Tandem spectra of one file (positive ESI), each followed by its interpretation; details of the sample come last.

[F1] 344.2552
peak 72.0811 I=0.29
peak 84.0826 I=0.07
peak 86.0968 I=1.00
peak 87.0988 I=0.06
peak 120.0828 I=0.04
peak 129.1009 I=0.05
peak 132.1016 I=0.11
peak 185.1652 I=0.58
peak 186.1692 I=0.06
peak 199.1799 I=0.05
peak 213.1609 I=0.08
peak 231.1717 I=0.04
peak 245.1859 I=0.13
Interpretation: [M+H]+ of C17H33N3O4; a weak lead is Val-Leu-Ile, CCC(C)C(NC(=O)C(CC(C)C)NC(=O)C(N)C(C)C)C(=O)O or something close to it. Likely class: Polypeptides. Estimated probability 0.51. Retention 3.4 min.
Ranked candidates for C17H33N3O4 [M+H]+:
- Val-Ile-Ile, CCC(C)C(NC(=O)C(NC(=O)C(N)C(C)C)C(C)CC)C(=O)O (6%)
- Val-Ile-Leu, CCC(C)C(NC(=O)C(N)C(C)C)C(=O)NC(CC(C)C)C(=O)O (4%)
- Val-Leu-Ile, CCC(C)C(NC(=O)C(CC(C)C)NC(=O)C(N)C(C)C)C(=O)O (3%)
- none of these (87%)
Peaks:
- 72.0811 C4H10N+
- 86.0968 C5H12N+
- 132.1016 C6H14NO2+
- 185.1652 C10H21N2O+
- 199.1799 C11H23N2O+
- 213.1609 C11H21N2O2+
- 231.1717 C11H23N2O3+
- 245.1859 C12H25N2O3+ loss of C5H9NO

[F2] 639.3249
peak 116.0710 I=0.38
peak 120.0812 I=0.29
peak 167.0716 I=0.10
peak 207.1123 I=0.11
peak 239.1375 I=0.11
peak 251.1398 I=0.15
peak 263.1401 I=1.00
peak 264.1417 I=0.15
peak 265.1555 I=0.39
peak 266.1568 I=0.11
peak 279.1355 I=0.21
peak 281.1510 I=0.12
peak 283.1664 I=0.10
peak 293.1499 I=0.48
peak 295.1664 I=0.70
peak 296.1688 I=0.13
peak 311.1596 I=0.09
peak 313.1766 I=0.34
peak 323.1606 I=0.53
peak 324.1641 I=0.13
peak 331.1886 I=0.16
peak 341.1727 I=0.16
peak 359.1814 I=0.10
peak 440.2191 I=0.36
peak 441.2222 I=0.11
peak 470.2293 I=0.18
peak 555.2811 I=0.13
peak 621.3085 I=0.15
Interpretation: Best ion formula, uncertain: C30H47N4O11+. Estimated probability 0.64. Retention 3.4 min.
Ranked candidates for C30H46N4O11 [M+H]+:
- CC(C)CC(NC(=O)C(NCC(=O)C(O)C(O)C(O)CO)C(C)O)C(=O)NC(Cc1ccccc1)C(=O)N1CCCC1C(=O)O (in silico) (14%)
- none of these (86%)
Peaks:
- 116.0710 C5H10NO2+
- 120.0812 C8H10N+
- 167.0716 C9H11O3+
- 207.1123 C11H15N2O2+
- 251.1398 C13H19N2O3+
- 263.1401 C14H19N2O3+
- 265.1555 C14H21N2O3+
- 279.1355 C14H19N2O4+
- 281.1510 C14H21N2O4+
- 283.1664 C14H23N2O4+
- 293.1499 C15H21N2O4+
- 295.1664 C15H23N2O4+
- 311.1596 C15H23N2O5+
- 313.1766 C15H25N2O5+
- 323.1606 C16H23N2O5+
- 359.1814 C16H27N2O7+

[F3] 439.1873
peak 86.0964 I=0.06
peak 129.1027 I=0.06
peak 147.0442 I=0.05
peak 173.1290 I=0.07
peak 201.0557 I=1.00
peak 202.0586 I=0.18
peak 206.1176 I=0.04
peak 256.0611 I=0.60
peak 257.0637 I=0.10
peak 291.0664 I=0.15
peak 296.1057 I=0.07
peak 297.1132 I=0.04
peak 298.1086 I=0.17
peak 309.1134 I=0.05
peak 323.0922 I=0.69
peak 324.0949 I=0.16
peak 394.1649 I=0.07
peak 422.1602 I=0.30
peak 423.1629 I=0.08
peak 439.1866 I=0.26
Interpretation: Ion C24H27N2O6+, likely [M+H]+ of C24H26N2O6; structure open. Estimated probability 0.85. Retention 3.5 min.
Peaks:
- 86.0964 C5H12N+
- 129.1027 C6H13N2O+
- 147.0442 C9H7O2+
- 173.1290 C8H17N2O2+
- 201.0557 C12H9O3+
- 206.1176 C12H16NO2+
- 256.0611 C14H10NO4+
- 291.0664 C18H11O4+
- 296.1057 C21H14NO+
- 297.1132 C18H17O4+
- 298.1086 C17H16NO4+
- 309.1134 C19H17O4+
- 323.0922 C19H15O5+
- 394.1649 C23H24NO5+ loss of CH3NO
- 422.1602 C24H24NO6+ loss of NH3
- 439.1866 precursor

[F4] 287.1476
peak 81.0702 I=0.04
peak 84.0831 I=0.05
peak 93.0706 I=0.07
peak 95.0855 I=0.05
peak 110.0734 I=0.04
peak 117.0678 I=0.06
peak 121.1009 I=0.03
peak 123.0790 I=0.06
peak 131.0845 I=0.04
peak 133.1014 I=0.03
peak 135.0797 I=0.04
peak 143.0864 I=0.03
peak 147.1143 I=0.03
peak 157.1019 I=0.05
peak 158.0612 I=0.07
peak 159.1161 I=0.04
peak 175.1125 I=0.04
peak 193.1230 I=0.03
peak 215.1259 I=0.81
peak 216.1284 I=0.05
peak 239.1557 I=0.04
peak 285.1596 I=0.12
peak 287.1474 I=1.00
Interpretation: Best ion formula, uncertain: C12H24NaO6+. A better scan would help confirm this. Estimated probability 0.88. Retention 3.5 min.
Peaks:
- 81.0702 C6H9+
- 93.0706 C7H9+
- 95.0855 C7H11+
- 121.1009 C9H13+
- 123.0790 C6H12NaO+
- 133.1014 C10H13+
- 135.0797 C9H11O+
- 143.0864 C11H11+
- 157.1019 C12H13+
- 193.1230 C12H17O2+ loss of H7NaO4
- 215.1259 C9H20NaO4+ loss of C3H4O2
- 287.1474 precursor

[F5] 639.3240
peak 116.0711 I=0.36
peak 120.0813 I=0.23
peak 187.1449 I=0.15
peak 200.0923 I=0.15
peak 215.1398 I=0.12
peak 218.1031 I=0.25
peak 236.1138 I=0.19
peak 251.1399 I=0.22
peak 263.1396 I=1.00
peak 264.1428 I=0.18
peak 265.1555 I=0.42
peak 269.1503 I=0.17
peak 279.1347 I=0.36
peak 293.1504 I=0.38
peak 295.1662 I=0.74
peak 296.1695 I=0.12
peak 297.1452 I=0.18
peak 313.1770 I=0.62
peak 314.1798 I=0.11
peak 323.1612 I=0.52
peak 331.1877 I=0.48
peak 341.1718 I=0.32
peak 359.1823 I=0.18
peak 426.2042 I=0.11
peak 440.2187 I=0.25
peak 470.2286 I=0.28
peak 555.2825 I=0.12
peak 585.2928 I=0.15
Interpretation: Best ion formula, uncertain: C30H47N4O11+. Estimated probability 0.64. Retention 3.5 min.
Ranked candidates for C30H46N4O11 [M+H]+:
- CC(C)CC(NC(=O)C(NCC(=O)C(O)C(O)C(O)CO)C(C)O)C(=O)NC(Cc1ccccc1)C(=O)N1CCCC1C(=O)O (in silico) (14%)
- none of these (86%)
Peaks:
- 116.0711 C5H10NO2+
- 120.0813 C8H10N+
- 187.1449 C9H19N2O2+
- 200.0923 C9H14NO4+
- 215.1398 C10H19N2O3+
- 218.1031 C9H16NO5+
- 236.1138 C9H18NO6+
- 251.1399 C13H19N2O3+
- 263.1396 C14H19N2O3+
- 265.1555 C14H21N2O3+
- 269.1503 C13H21N2O4+
- 279.1347 C14H19N2O4+
- 293.1504 C15H21N2O4+
- 295.1662 C15H23N2O4+
- 297.1452 C14H21N2O5+
- 313.1770 C15H25N2O5+
- 323.1612 C16H23N2O5+
- 331.1877 C15H27N2O6+
- 341.1718 C16H25N2O6+
- 359.1823 C16H27N2O7+
- 585.2928 C30H41N4O8+ loss of 3 H2O

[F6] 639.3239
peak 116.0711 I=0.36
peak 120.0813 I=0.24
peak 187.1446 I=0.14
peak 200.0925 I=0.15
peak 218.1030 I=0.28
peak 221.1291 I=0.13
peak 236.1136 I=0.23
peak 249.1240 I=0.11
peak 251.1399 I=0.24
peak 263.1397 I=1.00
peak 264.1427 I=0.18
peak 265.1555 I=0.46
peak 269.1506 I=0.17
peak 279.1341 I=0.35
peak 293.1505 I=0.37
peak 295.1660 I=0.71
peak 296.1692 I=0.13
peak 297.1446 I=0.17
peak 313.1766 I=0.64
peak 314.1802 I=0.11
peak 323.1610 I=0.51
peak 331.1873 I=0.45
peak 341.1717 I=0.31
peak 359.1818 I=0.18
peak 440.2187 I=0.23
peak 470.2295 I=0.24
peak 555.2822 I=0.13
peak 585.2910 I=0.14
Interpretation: Best ion formula, uncertain: C30H47N4O11+. Estimated probability 0.64. Retention 3.5 min.
Ranked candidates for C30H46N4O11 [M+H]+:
- CC(C)CC(NC(=O)C(NCC(=O)C(O)C(O)C(O)CO)C(C)O)C(=O)NC(Cc1ccccc1)C(=O)N1CCCC1C(=O)O (in silico) (14%)
- none of these (86%)
Peaks:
- 116.0711 C5H10NO2+
- 120.0813 C8H10N+
- 187.1446 C9H19N2O2+
- 200.0925 C9H14NO4+
- 218.1030 C9H16NO5+
- 221.1291 C12H17N2O2+
- 236.1136 C9H18NO6+
- 249.1240 C13H17N2O3+
- 251.1399 C13H19N2O3+
- 263.1397 C14H19N2O3+
- 265.1555 C14H21N2O3+
- 269.1506 C13H21N2O4+
- 279.1341 C14H19N2O4+
- 293.1505 C15H21N2O4+
- 295.1660 C15H23N2O4+
- 297.1446 C14H21N2O5+
- 313.1766 C15H25N2O5+
- 323.1610 C16H23N2O5+
- 331.1873 C15H27N2O6+
- 341.1717 C16H25N2O6+
- 359.1818 C16H27N2O7+
- 585.2910 C30H41N4O8+ loss of 3 H2O

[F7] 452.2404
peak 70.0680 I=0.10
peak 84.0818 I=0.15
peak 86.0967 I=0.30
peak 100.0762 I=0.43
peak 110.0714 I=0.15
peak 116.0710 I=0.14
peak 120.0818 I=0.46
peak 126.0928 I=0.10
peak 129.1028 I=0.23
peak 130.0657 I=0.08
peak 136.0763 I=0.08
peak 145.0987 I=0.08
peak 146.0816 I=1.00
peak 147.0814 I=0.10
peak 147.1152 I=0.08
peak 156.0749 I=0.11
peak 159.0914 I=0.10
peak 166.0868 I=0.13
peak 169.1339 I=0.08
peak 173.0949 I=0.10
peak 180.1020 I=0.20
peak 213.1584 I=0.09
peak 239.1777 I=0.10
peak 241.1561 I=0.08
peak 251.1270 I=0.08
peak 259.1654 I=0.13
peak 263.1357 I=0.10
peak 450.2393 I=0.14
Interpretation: Ion C22H34N3O7+, likely [M+H]+ of C22H33N3O7; structure open. Likely class: Carboxylic acids and derivatives. A better scan would help confirm this. Estimated probability 0.84. Retention 3.5 min.
Peaks:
- 84.0818 C5H10N+
- 86.0967 C5H12N+
- 100.0762 C5H10NO+
- 110.0714 C5H8N3+
- 116.0710 C5H10NO2+
- 120.0818 C8H10N+
- 126.0928 C7H12NO+
- 129.1028 C6H13N2O+
- 130.0657 C9H8N+
- 136.0763 C8H10NO+
- 145.0987 C6H13N2O2+
- 146.0816 C6H12NO3+
- 147.0814 C10H11O+
- 159.0914 C10H11N2+
- 166.0868 C9H12NO2+
- 169.1339 C9H17N2O+
- 180.1020 C10H14NO2+
- 213.1584 C11H21N2O2+
- 239.1777 C13H23N2O2+
- 241.1561 C12H21N2O3+
- 251.1270 C14H19O4+
- 259.1654 C12H23N2O4+

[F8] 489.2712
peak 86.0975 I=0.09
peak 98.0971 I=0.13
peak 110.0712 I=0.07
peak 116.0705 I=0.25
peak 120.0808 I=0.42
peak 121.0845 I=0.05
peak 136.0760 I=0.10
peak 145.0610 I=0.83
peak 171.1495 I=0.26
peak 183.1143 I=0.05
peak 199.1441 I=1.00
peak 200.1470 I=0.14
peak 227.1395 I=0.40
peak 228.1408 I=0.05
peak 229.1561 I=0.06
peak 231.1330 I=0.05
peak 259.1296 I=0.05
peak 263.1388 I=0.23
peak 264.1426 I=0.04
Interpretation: Best ion formula, uncertain: C25H37N4O6+. Estimated probability 0.64. Retention 3.5 min.
Peaks:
- 86.0975 C5H12N+
- 98.0971 C6H12N+
- 110.0712 C5H8N3+
- 116.0705 C5H10NO2+
- 120.0808 C8H10N+
- 136.0760 C8H10NO+
- 145.0610 C5H9N2O3+
- 171.1495 C9H19N2O+
- 183.1143 C9H15N2O2+
- 199.1441 C10H19N2O2+
- 227.1395 C11H19N2O3+
- 229.1561 C11H21N2O3+
- 231.1330 C10H19N2O4+
- 259.1296 C11H19N2O5+
- 263.1388 C14H19N2O3+

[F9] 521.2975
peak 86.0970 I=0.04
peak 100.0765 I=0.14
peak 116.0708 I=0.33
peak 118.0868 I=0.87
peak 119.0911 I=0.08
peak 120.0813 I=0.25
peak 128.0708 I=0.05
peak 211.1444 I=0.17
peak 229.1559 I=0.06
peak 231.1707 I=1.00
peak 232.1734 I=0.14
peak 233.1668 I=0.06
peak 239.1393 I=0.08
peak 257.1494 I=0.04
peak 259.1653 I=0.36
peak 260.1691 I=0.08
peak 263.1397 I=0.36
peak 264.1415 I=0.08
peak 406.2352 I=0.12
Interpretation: Best ion formula, uncertain: C26H41N4O7+. Estimated probability 0.51. Retention 3.6 min.
Peaks:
- 86.0970 C5H12N+
- 100.0765 C5H10NO+
- 116.0708 C5H10NO2+
- 118.0868 C5H12NO2+
- 120.0813 C8H10N+
- 128.0708 C6H10NO2+
- 211.1444 C11H19N2O2+
- 229.1559 C11H21N2O3+
- 231.1707 C11H23N2O3+
- 233.1668 C14H21N2O+
- 239.1393 C12H19N2O3+
- 257.1494 C12H21N2O4+
- 259.1653 C12H23N2O4+
- 263.1397 C14H19N2O3+
- 406.2352 C21H32N3O5+

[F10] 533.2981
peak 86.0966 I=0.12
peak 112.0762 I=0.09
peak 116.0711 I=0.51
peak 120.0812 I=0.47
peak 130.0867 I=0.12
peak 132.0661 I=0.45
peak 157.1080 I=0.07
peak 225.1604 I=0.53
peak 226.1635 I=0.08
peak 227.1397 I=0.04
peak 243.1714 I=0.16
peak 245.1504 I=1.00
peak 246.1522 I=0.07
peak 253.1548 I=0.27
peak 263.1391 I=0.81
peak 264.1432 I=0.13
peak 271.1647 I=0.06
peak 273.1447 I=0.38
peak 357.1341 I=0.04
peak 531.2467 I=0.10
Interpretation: Ion C27H41N4O7+, likely [M+H]+ of C27H40N4O7; structure open. Estimated probability 0.73. Retention 3.6 min.
Peaks:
- 86.0966 C5H12N+
- 112.0762 C6H10NO+
- 116.0711 C5H10NO2+
- 120.0812 C8H10N+
- 130.0867 C6H12NO2+
- 132.0661 C5H10NO3+
- 157.1080 C6H13N4O+
- 225.1604 C12H21N2O2+
- 227.1397 C11H19N2O3+
- 243.1714 C12H23N2O3+
- 245.1504 C11H21N2O4+
- 253.1548 C13H21N2O3+
- 263.1391 C14H19N2O3+
- 271.1647 C13H23N2O4+
- 273.1447 C12H21N2O5+
- 357.1341 C20H21O6+

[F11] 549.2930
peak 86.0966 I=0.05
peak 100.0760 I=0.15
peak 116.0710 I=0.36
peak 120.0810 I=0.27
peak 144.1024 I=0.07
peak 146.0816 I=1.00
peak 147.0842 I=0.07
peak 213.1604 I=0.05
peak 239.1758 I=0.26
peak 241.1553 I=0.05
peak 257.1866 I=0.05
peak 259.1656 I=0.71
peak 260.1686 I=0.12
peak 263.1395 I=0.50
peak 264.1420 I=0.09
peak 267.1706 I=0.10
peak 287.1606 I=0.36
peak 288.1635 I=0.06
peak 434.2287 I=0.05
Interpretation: Best ion formula, uncertain: C27H41N4O8+. Estimated probability 0.63. Retention 3.6 min.
Peaks:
- 86.0966 C5H12N+
- 100.0760 C5H10NO+
- 116.0710 C5H10NO2+
- 120.0810 C8H10N+
- 144.1024 C7H14NO2+
- 146.0816 C6H12NO3+
- 213.1604 C11H21N2O2+
- 239.1758 C13H23N2O2+
- 241.1553 C12H21N2O3+
- 257.1866 C13H25N2O3+
- 259.1656 C12H23N2O4+
- 263.1395 C14H19N2O3+
- 267.1706 C14H23N2O3+
- 287.1606 C13H23N2O5+
- 434.2287 C22H32N3O6+

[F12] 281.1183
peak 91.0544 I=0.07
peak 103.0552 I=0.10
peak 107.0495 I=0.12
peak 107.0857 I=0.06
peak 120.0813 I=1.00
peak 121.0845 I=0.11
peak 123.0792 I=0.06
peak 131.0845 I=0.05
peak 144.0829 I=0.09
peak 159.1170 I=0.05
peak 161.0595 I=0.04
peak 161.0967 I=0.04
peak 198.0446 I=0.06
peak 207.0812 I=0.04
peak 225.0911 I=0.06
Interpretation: By mass alone: 120.0813 C8H10N+, 107.0857 C8H11+, 103.0552 C8H7+, 91.0544 C7H7+. Retention 3.7 min.

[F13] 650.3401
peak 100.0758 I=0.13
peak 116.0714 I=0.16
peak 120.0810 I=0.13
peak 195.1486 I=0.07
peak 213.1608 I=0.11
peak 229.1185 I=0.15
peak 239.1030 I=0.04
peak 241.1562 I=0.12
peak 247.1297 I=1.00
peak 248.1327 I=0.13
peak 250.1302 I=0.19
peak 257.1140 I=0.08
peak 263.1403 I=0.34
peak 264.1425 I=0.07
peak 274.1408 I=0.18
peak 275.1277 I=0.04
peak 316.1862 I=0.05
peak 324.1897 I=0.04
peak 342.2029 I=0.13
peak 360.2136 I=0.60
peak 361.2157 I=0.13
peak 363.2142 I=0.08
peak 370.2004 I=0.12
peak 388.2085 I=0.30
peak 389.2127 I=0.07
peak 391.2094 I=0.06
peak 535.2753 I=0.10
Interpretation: Ion C31H48N5O10+, likely [M+H]+ of C31H47N5O10; structure open. Likely class: Carboxylic acids and derivatives. Estimated probability 0.80. Retention 3.8 min.
Peaks:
- 100.0758 C5H10NO+
- 116.0714 C5H10NO2+
- 120.0810 C8H10N+
- 195.1486 C11H19N2O+
- 213.1608 C11H21N2O2+
- 229.1185 C10H17N2O4+
- 239.1030 C11H15N2O4+
- 241.1562 C12H21N2O3+
- 247.1297 C10H19N2O5+
- 257.1140 C11H17N2O5+
- 263.1403 C14H19N2O3+
- 274.1408 C11H20N3O5+
- 316.1862 C14H26N3O5+
- 342.2029 C16H28N3O5+
- 360.2136 C16H30N3O6+
- 388.2085 C17H30N3O7+
- 535.2753 C26H39N4O8+

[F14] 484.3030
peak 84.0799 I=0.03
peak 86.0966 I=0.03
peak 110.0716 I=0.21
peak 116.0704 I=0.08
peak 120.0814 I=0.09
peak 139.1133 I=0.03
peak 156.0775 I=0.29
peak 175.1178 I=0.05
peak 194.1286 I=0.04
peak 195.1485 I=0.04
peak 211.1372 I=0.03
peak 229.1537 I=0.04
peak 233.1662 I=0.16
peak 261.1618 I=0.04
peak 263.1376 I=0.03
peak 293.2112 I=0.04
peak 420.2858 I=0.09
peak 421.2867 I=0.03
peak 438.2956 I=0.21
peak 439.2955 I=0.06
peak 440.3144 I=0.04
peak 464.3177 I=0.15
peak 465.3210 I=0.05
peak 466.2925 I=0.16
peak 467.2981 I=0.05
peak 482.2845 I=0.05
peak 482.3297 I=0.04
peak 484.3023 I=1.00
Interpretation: Losses from the precursor: H2O to 466.2925, CO2 to 440.3144, CH2O2 to 438.2956, CH2O2 + H2O to 420.2858. By mass alone: 139.1133 C9H15O+, 120.0814 C8H10N+, 116.0704 C5H10NO2+, 86.0966 C5H12N+, 84.0799 C5H10N+. Ranked ion formulas (unconfirmed): C24H42N3O7+, score 0.35. Retention 4.0 min.

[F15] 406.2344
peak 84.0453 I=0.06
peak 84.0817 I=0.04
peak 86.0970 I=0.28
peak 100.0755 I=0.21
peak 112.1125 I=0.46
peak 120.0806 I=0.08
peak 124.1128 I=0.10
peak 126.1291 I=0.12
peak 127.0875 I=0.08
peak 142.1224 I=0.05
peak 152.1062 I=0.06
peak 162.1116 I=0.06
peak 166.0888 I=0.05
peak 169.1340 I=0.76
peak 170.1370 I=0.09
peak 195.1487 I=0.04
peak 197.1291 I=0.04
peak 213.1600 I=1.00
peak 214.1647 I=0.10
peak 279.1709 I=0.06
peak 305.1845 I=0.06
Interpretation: Best ion formula, uncertain: C21H32N3O5+. Estimated probability 0.71. Retention 4.0 min.
Peaks:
- 84.0453 C4H6NO+
- 84.0817 C5H10N+
- 86.0970 C5H12N+
- 100.0755 C5H10NO+
- 112.1125 C7H14N+
- 120.0806 C8H10N+
- 124.1128 C8H14N+
- 126.1291 C8H16N+
- 127.0875 C6H11N2O+
- 142.1224 C8H16NO+
- 152.1062 C9H14NO+
- 162.1116 C7H16NO3+
- 169.1340 C9H17N2O+
- 195.1487 C11H19N2O+
- 197.1291 C10H17N2O2+
- 213.1600 C11H21N2O2+
- 279.1709 C15H23N2O3+
- 305.1845 C17H25N2O3+

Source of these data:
Organism: Mus musculus
MS platform: maXis
Preparation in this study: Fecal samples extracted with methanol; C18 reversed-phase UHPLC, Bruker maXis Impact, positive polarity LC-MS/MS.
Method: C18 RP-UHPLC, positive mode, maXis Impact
Material: feces
Extract: methanol
Dataset: SEED Mouse Fecal
